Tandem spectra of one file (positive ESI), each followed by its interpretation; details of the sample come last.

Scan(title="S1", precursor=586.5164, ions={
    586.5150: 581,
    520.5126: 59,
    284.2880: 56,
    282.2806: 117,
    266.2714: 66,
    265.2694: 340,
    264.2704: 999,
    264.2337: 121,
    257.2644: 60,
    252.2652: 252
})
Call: Composition C36H69NNaO3+; not identified further. Another ion of the same compound would help confirm this. Observed at 727 s.

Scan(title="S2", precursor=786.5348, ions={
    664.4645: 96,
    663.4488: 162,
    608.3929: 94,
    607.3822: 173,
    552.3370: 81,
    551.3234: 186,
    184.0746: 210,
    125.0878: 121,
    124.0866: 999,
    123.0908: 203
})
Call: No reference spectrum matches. No confident formula. Small ions: 123.0908 C7H11N2+. Observed at 708 s.

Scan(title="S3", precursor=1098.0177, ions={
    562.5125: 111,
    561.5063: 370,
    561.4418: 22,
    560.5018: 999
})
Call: Composition C68H134N2NaO6+; not identified further. Another ion of the same compound would help confirm this. Much of the strong signal is not assigned to this ion. Observed at 722 s.

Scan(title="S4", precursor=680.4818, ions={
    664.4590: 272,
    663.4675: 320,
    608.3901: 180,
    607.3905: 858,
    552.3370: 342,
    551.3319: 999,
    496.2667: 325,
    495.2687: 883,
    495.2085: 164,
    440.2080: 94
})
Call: Tentative composition C42H67NO4P+. A better scan would help confirm this. Observed at 708 s.

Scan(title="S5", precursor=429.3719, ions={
    205.1230: 70,
    192.1110: 60,
    191.1035: 99,
    177.0912: (112, "C11H13O2+"),
    166.0937: 81,
    165.0899: (999, "C10H13O2+"),
    164.0803: 153,
    163.1085: 75,
    149.0966: 64,
    136.0867: 65
})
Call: Composition C29H49O2+; not identified further. A better scan would help confirm this. Estimated probability 0.97. Observed at 666 s.

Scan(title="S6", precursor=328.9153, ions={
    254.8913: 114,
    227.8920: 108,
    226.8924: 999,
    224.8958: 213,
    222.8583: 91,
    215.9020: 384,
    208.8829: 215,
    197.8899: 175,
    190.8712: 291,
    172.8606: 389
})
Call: Reads as inorganic or metal-containing ion. Estimated probability 0.80. Observed at 833 s.

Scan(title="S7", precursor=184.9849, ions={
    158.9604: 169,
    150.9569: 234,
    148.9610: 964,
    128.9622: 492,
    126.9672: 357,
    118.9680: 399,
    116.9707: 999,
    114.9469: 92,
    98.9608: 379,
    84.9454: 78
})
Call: Reads as inorganic or metal-containing ion. Estimated probability 0.80. Observed at 800 s.

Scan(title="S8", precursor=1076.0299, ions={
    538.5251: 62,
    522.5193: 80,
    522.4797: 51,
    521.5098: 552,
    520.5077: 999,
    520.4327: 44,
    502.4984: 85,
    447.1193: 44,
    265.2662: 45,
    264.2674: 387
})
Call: Composition C68H135N2O6+; not identified further. Much of the strong signal is not assigned to this ion. Observed at 722 s.

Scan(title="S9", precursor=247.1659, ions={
    166.1105: 22,
    148.0861: (107, "C8H10N3+ loss of C4H9N3"),
    125.0903: 48,
    124.0860: (999, "C6H10N3+"),
    108.0644: 44,
    107.0615: 109,
    74.9379: 22
})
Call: Tentative composition C12H19N6+. Estimated probability 0.74. Observed at 796 s.

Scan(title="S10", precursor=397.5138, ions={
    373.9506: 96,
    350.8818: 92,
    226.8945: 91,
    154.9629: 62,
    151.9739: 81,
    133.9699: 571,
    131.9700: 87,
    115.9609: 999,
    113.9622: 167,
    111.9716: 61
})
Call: Reads as inorganic or metal-containing ion. Estimated probability 0.65. Observed at 832 s.

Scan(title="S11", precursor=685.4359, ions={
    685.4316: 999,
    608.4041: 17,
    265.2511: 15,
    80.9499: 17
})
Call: Composition C42H63NaO4P+; not identified further. Another ion of the same compound would help confirm this. Observed at 706 s.

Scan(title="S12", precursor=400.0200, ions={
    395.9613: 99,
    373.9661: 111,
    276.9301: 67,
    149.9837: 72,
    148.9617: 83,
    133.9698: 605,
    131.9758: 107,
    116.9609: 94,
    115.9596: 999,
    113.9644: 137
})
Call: Reads as inorganic or metal-containing ion. Estimated probability 0.65. Observed at 840 s.

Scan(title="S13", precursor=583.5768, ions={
    520.5136: 69,
    283.2778: 35,
    282.2769: (222, "C18H36NO+"),
    265.2703: 178,
    264.2687: (999, "C18H34N+"),
    256.2613: 23,
    252.2683: (129, "C17H34N+")
})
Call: A weak lead: Cer 36:1;O2, C36H71NO3, [M+NH4]+. Estimated probability 0.61. Observed at 720 s.

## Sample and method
Species: Mus musculus
MS platform: maXis
Health: healthy
Method: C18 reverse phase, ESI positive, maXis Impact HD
Material: gall bladder
Background: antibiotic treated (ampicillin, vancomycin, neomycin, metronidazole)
Treatment: gavage of Glycocholic acid
Extract: methanol-water (7:3)
Project: Antibiotic Mice All Tissue
Tags: Antibiotics, Bile Acids, Mice tissue
MassIVE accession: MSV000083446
